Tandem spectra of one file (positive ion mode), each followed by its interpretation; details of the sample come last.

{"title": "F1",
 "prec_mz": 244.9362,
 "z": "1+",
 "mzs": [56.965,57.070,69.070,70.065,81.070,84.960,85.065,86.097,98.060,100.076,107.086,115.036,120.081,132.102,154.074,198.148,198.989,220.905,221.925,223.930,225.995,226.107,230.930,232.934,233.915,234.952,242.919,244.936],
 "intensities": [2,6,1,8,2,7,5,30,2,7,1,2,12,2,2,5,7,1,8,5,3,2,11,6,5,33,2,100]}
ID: Reads as inorganic or metal-containing ion. A better scan would help confirm this. Observed at 23 s.

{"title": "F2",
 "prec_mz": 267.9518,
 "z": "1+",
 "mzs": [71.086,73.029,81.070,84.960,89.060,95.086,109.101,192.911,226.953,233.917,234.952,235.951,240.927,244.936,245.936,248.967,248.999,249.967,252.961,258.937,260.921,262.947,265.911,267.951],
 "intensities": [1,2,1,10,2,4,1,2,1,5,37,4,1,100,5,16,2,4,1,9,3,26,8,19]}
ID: Reads as inorganic or metal-containing ion. Observed at 21 s.

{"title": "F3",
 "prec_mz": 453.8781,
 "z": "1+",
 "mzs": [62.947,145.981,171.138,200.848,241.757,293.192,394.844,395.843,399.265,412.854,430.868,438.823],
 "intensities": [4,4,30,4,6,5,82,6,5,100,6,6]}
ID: Reads as inorganic or metal-containing ion. Observed at 20 s.

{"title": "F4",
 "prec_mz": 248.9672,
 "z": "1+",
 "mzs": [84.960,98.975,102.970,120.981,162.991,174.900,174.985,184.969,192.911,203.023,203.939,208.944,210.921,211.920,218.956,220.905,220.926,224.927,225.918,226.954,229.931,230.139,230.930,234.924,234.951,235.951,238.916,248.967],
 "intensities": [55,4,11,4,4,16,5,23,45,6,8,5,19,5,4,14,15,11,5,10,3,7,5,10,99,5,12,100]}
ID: Reads as inorganic or metal-containing ion. Observed at 19 s.

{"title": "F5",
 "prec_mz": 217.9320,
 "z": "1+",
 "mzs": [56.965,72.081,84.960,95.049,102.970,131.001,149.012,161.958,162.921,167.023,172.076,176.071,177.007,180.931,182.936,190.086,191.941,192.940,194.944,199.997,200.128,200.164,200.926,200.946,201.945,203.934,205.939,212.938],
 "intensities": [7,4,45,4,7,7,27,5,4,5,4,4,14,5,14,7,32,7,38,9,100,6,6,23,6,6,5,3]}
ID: Reads as inorganic or metal-containing ion. Observed at 22 s.

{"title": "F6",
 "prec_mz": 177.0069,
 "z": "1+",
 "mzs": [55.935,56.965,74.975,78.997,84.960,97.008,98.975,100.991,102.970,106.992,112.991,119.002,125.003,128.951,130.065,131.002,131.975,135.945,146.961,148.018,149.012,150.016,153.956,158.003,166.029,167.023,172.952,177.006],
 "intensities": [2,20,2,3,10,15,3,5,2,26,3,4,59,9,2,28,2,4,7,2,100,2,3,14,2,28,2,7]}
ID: Probably not a sample metabolite as such: calcium adduct ion, CaC4H9O5+. Observed at 19 s.

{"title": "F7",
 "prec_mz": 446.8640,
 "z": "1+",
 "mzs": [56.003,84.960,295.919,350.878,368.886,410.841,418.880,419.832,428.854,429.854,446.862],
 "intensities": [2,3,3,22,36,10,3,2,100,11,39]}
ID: Reads as inorganic or metal-containing ion. Observed at 16 s.

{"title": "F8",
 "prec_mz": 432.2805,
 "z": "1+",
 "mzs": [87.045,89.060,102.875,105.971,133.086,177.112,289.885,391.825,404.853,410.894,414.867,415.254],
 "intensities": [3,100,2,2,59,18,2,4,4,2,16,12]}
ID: [M+NH4]+ of C18H38O10, probably Nonaethylene glycol, OCCOCCOCCOCCOCCOCCOCCOCCOCCO. Class: Organooxygen compounds. Observed at 18 s.
Annotated peaks: 89.060 C4H9O2+ (piece *CCOCCO); 133.086 C6H13O3+ (piece *CCOCCOCCO); 177.112 C8H17O4+ (piece *CCOCCOCCOCCO); 415.254 C18H39O10+ (loss of NH3)
Chance of each structure for C18H38O10 [M+NH4]+: Nonaethylene glycol, OCCOCCOCCOCCOCCOCCOCCOCCOCCO (86%); something else (14%)

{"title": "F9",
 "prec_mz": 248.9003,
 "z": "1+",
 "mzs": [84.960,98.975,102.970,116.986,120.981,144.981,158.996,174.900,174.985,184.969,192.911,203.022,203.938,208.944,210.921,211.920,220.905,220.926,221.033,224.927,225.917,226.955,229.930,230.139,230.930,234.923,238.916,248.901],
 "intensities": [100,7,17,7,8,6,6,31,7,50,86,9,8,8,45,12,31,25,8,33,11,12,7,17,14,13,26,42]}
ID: Reads as inorganic or metal-containing ion. Observed at 13 s.

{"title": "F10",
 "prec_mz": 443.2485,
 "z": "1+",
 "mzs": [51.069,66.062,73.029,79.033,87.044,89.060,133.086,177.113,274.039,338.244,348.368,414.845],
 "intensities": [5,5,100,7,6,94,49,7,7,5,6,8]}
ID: Likely formula C19H38O11 ([M+H]+, ion C19H39O11+). Observed at 23 s.
Annotated peaks: 73.029 C3H5O2+; 87.044 C4H7O2+; 89.060 C4H9O2+; 133.086 C6H13O3+; 177.113 C8H17O4+
Chance of each structure for C19H38O11 [M+H]+: O=COCCOCCOCCOCCOCCOCCOCCOCCOCCO (in silico) (17%); O=C(O)CCOCCOCCOCCOCCOCCOCCOCCOCCO (5%); something else (78%)

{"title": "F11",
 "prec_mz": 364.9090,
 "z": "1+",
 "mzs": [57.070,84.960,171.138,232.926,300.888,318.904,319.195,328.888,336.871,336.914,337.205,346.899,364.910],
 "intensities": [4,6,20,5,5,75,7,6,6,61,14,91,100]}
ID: Reads as inorganic or metal-containing ion. Observed at 21 s.

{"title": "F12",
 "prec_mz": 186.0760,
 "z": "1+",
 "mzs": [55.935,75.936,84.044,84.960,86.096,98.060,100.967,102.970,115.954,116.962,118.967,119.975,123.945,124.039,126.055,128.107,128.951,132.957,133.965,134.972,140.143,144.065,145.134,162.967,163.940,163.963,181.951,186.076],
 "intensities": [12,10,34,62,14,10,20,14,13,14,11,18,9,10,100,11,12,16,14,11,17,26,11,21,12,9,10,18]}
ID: Composition C8H12NO4+; not identified further. Some main peaks are unassigned, so the spectrum may be mixed. Observed at 17 s.

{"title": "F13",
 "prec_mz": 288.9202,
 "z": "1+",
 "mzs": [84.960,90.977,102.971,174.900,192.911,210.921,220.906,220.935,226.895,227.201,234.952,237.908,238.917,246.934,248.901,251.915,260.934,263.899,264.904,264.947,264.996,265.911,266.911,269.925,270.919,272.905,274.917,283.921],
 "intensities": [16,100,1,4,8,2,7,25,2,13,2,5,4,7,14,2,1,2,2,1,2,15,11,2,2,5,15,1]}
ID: Reads as inorganic or metal-containing ion. Observed at 15 s.

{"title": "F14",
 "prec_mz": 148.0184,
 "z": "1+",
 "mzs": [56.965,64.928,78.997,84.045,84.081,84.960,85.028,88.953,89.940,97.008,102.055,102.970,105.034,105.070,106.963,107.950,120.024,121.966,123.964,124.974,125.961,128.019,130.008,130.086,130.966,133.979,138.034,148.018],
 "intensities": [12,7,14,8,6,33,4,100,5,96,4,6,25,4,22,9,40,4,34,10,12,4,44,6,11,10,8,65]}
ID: Neutral losses: H2O to 130.008, CO to 120.024. Observed at 16 s.

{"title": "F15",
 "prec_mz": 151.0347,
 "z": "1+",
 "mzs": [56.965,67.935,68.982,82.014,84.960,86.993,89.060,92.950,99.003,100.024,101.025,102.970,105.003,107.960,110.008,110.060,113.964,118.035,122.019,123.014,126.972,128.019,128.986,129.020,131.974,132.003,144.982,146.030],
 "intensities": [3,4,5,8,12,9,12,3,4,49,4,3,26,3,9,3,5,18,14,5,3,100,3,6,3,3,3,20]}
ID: Probably not a sample metabolite as such: magnesium adduct ion, MgC5H7N2O2+. A better scan would help confirm this. Observed at 17 s.

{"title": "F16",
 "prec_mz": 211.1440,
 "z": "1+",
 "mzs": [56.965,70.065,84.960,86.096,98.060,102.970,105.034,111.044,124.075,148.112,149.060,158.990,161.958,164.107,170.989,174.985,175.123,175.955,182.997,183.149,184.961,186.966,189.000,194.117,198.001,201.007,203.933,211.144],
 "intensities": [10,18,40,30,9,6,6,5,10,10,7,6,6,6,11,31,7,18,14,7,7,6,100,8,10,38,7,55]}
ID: Likely formula C11H18N2O2 ([M+H]+, ion C11H19N2O2+). Some main peaks are unassigned, so the spectrum may be mixed. Observed at 17 s.

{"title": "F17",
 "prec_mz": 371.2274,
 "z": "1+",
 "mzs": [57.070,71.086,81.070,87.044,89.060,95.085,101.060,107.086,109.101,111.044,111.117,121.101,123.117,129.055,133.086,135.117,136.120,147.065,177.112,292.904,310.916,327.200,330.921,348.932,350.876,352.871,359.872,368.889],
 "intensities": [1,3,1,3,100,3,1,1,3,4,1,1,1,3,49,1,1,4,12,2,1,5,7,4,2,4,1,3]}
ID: [M+H]+ of C16H34O9, probably Octaethylene glycol, OCCOCCOCCOCCOCCOCCOCCOCCO. Class: Organooxygen compounds. Observed at 15 s.
Annotated peaks: 89.060 C4H9O2+ (piece *CCOCCO); 133.086 C6H13O3+ (piece *CCOCCOCCO); 147.065 C6H11O4+; 177.112 C8H17O4+ (piece *CCOCCOCCOCCO); 327.200 C14H31O8+ (loss of C2H4O)
Chance of each structure for C16H34O9 [M+H]+: Octaethylene glycol, OCCOCCOCCOCCOCCOCCOCCOCCO (89%); something else (11%)

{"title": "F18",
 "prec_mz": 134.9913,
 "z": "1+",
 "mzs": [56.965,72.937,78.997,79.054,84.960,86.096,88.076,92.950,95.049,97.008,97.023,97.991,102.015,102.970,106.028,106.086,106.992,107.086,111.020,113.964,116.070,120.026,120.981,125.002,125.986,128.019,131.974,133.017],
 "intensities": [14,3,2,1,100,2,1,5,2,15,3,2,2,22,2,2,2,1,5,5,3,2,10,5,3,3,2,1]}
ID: Reads as inorganic or metal-containing ion. A better scan would help confirm this. Observed at 15 s.

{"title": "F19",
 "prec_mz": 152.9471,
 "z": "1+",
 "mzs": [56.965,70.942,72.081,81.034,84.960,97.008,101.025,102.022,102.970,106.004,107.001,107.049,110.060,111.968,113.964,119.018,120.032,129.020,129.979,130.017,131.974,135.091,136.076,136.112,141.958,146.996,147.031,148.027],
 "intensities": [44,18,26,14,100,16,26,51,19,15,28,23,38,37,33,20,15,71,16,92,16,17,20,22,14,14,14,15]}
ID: Unknown. Observed at 15 s.

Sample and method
MS platform: Q Exactive
Study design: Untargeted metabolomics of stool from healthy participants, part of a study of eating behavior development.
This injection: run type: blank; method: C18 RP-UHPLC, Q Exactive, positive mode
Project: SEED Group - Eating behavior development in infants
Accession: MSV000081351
